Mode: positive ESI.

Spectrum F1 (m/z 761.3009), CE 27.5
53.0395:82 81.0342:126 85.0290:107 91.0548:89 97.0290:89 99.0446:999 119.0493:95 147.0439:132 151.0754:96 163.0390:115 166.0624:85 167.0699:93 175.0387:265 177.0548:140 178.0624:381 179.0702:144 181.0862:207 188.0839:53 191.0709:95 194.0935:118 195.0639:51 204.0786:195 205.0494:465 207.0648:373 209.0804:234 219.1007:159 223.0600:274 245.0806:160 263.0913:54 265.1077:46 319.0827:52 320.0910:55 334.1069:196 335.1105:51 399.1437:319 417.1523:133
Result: By mass alone: 99.0446 C5H7O2+, 97.0290 C5H5O2+, 91.0548 C7H7+, 85.0290 C4H5O2+, 81.0342 C5H5O+.

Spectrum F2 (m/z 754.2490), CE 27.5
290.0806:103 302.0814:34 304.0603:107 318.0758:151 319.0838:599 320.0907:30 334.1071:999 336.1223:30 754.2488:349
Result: Candidate ion formulas, none certain: C41H40NO13+ 0.54. The first would be C41H39NO13 as [M+H]+.

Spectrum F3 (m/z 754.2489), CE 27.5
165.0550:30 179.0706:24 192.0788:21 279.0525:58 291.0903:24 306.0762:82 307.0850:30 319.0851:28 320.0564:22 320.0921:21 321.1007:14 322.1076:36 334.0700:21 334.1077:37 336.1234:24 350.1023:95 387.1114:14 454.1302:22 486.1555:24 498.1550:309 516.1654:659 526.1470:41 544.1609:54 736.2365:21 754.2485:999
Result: Candidate ion formulas, none certain: C41H40NO13+ 0.76. The first would be C41H39NO13 as [M+H]+.

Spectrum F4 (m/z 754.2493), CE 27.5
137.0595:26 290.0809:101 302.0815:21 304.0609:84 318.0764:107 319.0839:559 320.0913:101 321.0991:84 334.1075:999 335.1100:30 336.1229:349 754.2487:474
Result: Candidate ion formulas, none certain: C41H40NO13+ 0.56. The first would be C41H39NO13 as [M+H]+.

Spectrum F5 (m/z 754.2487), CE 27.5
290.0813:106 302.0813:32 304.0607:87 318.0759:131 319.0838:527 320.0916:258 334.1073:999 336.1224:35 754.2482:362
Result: Candidate ion formulas, none certain: C41H40NO13+ 0.55. The first would be C41H39NO13 as [M+H]+.

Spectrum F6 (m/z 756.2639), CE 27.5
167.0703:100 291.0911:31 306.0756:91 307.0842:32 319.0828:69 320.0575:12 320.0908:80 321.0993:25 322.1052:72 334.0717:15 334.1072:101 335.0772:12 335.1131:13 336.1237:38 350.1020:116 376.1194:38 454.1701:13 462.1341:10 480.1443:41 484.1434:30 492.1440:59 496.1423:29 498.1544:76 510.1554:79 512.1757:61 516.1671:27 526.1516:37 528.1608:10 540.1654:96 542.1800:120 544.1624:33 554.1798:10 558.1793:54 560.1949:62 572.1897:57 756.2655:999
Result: Candidate ion formulas, none certain: C27H47N3NaO20+ 0.19.

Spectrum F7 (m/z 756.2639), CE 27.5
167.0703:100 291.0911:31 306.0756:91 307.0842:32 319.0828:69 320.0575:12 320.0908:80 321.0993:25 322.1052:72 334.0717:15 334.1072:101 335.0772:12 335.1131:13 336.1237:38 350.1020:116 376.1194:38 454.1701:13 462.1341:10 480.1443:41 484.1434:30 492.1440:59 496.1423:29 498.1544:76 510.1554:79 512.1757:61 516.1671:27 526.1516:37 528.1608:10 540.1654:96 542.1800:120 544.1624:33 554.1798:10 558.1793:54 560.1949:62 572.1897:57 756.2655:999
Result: Candidate ion formulas, none certain: C27H47N3NaO20+ 0.19.

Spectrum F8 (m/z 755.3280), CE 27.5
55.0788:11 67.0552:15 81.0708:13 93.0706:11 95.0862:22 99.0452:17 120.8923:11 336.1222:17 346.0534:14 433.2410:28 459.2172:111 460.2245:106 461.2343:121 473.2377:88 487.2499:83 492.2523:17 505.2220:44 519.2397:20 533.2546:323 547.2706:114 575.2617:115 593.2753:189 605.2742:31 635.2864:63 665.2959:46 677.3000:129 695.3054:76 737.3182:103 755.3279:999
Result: Losses from the precursor: H2O to 737.3182, C2H4O2 to 695.3054, C6H10O5 to 593.2753. By mass alone: 95.0862 C7H11+. Candidate ion formulas, none certain: C41H47N4O10+ 0.25.

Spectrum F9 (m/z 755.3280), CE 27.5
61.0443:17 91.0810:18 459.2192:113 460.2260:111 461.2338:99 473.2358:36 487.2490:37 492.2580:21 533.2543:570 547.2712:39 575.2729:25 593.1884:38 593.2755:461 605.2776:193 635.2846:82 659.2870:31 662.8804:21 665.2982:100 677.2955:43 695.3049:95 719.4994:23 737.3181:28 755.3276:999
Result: Losses from the precursor: C6H10O5 to 593.2755. Candidate ion formulas, none certain: C41H47N4O10+ 0.16.

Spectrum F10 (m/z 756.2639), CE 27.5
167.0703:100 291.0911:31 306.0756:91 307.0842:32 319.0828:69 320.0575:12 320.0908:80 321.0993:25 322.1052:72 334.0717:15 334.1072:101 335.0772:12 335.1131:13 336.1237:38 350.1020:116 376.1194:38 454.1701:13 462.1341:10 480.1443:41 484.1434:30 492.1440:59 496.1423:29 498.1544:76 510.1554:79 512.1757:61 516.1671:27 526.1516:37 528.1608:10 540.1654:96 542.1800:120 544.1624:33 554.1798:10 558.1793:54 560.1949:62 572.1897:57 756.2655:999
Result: Candidate ion formulas, none certain: C27H47N3NaO20+ 0.19.

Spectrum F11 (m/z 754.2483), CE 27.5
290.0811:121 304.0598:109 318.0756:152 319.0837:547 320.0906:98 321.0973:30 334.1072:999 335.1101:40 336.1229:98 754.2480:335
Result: Candidate ion formulas, none certain: C41H40NO13+ 0.25.

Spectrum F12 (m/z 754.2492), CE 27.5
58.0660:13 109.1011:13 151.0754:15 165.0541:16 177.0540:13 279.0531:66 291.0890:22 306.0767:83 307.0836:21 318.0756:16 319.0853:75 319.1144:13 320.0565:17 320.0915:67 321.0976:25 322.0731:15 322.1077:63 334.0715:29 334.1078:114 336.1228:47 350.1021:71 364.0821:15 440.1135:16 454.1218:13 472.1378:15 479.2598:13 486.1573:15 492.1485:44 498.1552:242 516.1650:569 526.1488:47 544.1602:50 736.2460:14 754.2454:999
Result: Candidate ion formulas, none certain: C41H40NO13+ 0.51. The first would be C41H39NO13 as [M+H]+.

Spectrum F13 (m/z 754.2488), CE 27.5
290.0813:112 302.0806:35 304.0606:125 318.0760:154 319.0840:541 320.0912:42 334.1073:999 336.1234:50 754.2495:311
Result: Candidate ion formulas, none certain: C41H40NO13+ 0.56. The first would be C41H39NO13 as [M+H]+.

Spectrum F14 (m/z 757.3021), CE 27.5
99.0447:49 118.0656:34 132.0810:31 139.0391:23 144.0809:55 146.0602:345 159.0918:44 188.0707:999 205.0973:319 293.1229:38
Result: By mass alone: 144.0809 C10H10N+. Candidate ion formulas, none certain: C34H49N2O17+ 0.25.

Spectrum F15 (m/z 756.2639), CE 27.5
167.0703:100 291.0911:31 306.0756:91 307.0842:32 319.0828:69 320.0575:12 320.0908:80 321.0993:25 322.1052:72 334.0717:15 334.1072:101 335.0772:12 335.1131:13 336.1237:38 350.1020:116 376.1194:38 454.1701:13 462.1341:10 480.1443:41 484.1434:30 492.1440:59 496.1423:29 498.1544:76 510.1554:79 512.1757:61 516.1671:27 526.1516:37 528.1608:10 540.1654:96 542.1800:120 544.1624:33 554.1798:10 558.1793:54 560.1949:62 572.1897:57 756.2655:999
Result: Candidate ion formulas, none certain: C27H47N3NaO20+ 0.19.

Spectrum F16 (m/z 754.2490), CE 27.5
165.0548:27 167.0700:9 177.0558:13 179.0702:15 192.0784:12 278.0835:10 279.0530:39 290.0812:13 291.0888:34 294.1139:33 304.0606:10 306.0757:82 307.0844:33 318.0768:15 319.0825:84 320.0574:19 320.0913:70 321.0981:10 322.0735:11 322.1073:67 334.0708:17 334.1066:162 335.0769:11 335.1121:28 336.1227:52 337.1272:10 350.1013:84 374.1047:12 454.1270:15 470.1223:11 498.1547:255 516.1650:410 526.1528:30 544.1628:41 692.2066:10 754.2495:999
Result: Candidate ion formulas, none certain: C41H40NO13+ 0.56. The first would be C41H39NO13 as [M+H]+.

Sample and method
Source given for the study: Coptis chinensis
Instrument: Q Exactive
Dataset: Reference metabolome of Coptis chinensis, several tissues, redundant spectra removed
